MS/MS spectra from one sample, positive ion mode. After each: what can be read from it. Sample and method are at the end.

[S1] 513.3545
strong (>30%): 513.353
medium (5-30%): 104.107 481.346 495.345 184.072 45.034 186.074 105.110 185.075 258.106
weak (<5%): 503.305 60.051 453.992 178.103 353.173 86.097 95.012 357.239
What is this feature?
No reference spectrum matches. No confident formula. Neutral losses: H2O to 495.345. Fragments with one fitting formula: 104.107 C5H14NO+, 86.097 C5H12N+, 45.034 C2H5O+. Possible markers: 104.107 (choline).

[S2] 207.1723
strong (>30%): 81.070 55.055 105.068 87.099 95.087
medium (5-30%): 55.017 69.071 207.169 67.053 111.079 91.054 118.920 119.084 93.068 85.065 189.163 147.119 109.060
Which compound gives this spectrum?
Peaks explained: 85.065 C5H9O+, 81.070 C6H9+, 67.053 C5H7+, 55.055 C4H7+. Tentative composition C12H24NaO+. Confidence 0.54.

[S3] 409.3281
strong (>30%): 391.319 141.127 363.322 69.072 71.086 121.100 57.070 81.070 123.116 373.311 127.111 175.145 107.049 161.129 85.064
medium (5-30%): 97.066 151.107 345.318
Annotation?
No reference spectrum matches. Formula candidates: C21H41N6O2+ 0.20; C23H46NaO4+ 0.10. Neutral losses: CH2O2 to 363.322. Fragments with one fitting formula: 151.107 C5H15N2O3+, 123.116 C9H15+, 81.070 C6H9+, 71.086 C5H11+, 57.070 C4H9+.

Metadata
Sample origin: Homo sapiens
Mass spectrometer: 6545 Q-TOF LC/MS
Study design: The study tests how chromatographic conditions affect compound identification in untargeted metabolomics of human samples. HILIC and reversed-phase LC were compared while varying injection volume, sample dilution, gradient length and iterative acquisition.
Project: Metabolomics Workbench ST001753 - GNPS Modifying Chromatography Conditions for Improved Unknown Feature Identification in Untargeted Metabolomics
Keywords: GNPS
Accession: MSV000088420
